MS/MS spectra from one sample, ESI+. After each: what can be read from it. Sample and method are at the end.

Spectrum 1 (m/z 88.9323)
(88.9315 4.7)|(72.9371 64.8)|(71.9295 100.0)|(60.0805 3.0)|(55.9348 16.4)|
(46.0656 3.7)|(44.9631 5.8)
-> Reads as inorganic or metal-containing ion.

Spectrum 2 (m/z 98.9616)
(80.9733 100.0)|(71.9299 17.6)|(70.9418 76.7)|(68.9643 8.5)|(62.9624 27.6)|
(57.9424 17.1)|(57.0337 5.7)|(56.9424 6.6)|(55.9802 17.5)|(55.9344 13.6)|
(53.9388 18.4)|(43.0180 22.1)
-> Reads as inorganic or metal-containing ion.

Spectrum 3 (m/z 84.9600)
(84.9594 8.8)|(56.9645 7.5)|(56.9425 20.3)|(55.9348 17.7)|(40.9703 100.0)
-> Reads as inorganic or metal-containing ion.

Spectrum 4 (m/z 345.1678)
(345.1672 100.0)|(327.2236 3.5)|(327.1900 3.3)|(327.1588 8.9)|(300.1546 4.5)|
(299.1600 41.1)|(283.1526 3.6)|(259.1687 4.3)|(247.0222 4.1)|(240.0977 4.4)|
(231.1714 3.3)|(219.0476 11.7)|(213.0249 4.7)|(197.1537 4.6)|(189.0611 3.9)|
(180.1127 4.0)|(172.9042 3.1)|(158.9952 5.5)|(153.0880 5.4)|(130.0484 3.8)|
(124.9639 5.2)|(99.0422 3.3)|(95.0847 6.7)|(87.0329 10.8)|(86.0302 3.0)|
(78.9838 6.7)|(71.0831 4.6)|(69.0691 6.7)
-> Ion formula probably C18H26NaO5+.

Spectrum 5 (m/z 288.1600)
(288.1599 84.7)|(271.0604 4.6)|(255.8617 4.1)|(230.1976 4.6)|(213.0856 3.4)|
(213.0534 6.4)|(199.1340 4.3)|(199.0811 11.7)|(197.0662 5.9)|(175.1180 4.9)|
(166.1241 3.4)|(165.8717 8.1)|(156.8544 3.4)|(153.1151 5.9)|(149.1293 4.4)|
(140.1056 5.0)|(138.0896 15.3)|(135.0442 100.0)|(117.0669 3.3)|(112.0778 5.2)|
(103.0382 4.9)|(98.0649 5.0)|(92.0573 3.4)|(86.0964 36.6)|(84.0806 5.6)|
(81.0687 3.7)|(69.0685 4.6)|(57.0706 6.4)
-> [M+H]+ of C17H21NO3; best candidate, uncertain: Piperanine, O=C(C=CCCc1ccc2c(c1)OCO2)N1CCCCC1. Likely class: Benzodioxoles.
Peaks:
- 288.1599 C17H22NO3+ precursor
- 135.0442 C8H7O2+
- 103.0382 C4H7O3+
- 86.0964 C5H12N+
- 84.0806 C5H10N+
- 57.0706 C4H9+
Ranked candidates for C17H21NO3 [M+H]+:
- Piperanine, O=C(C=CCCc1ccc2c(c1)OCO2)N1CCCCC1, p=58%
- other, p=42%

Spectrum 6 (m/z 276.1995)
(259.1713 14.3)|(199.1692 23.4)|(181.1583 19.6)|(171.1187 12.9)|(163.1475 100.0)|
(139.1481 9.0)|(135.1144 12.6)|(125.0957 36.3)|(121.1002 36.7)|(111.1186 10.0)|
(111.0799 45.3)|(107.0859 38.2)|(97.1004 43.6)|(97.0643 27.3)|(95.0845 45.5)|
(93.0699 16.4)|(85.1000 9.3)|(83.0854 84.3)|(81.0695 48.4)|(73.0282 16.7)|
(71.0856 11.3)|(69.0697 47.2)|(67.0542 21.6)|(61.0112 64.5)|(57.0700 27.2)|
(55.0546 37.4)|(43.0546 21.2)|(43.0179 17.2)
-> Formula candidates: C14H30NO2S+ (90% of fragment height). Top candidate: [M+H]+ of C14H29NO2S. If C14H30NO2S+: fragment formulas: 259.1713 C14H27O2S+, 199.1692 C12H23O2+, 181.1583 C12H21O+, 163.1475 C12H19+, 139.1481 C10H19+, 125.0957 C8H13O+, 121.1002 C9H13+, 111.0799 C7H11O+, 107.0859 C8H11+, 97.1004 C7H13+, 97.0643 C6H9O+, 95.0845 C7H11+, 93.0699 C7H9+, 83.0854 C6H11+, 81.0695 C6H9+, 73.0282 C3H5O2+, 71.0856 C5H11+, 69.0697 C5H9+, 67.0542 C5H7+, 61.0112 C2H5S+, 57.0700 C4H9+, 55.0546 C4H7+, 43.0546 C3H7+, 43.0179 C2H3O+. Neutral losses: NH3 to 259.1713.

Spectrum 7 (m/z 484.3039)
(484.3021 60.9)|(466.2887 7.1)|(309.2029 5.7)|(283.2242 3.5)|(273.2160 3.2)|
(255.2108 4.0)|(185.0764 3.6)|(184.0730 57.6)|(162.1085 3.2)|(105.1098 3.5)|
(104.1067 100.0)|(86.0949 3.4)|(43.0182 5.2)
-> Fragments with one fitting formula: 104.1067 C5H14NO+, 43.0182 C2H3O+. Commonly read as 104.1067 (choline), though other structures fit.

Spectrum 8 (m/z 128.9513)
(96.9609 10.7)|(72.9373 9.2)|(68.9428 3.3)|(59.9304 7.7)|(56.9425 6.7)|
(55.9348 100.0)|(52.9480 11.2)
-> Reads as inorganic or metal-containing ion.

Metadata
Organism or sample type: Homo sapiens
MS platform: 6545 Q-TOF LC/MS
Dose: 40 uL injection
Title: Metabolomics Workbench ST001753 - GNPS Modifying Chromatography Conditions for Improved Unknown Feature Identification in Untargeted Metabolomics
